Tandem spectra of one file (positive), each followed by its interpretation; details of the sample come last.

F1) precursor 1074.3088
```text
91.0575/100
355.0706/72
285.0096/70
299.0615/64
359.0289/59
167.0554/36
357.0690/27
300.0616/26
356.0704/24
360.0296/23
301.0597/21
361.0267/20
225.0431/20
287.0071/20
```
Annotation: Likely siloxane background ion. Observed at 672 s.

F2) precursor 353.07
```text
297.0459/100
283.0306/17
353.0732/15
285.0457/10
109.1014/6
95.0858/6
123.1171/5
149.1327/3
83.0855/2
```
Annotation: Fragments with one fitting formula: 123.1171 C9H15+, 109.1014 C8H13+, 95.0858 C7H11+. Observed at 689 s.

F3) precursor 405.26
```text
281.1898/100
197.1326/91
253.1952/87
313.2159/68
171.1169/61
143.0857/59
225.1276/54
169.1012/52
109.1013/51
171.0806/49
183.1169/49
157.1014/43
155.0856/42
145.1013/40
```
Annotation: Fragments with one fitting formula: 171.1169 C13H15+, 169.1012 C13H13+, 143.0857 C11H11+. Observed at 638 s.

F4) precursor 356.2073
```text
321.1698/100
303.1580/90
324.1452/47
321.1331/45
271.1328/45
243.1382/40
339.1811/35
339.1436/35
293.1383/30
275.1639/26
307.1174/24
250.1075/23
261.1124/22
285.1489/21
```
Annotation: Unassigned. Observed at 375 s.

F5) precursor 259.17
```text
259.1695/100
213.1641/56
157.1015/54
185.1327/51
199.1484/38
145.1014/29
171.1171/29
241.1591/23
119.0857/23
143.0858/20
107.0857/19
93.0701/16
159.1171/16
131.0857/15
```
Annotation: Fragments with one fitting formula: 171.1171 C13H15+, 157.1015 C12H13+, 145.1014 C11H13+. Observed at 453 s.

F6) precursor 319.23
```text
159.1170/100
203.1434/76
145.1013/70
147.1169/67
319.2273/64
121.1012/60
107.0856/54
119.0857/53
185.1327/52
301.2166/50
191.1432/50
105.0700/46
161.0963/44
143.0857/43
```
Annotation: Fragments with one fitting formula: 119.0857 C9H11+, 107.0856 C8H11+, 105.0700 C8H9+. Observed at 499 s.

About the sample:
Source given for the study: environmental samples
Instrument: Q Exactive
Study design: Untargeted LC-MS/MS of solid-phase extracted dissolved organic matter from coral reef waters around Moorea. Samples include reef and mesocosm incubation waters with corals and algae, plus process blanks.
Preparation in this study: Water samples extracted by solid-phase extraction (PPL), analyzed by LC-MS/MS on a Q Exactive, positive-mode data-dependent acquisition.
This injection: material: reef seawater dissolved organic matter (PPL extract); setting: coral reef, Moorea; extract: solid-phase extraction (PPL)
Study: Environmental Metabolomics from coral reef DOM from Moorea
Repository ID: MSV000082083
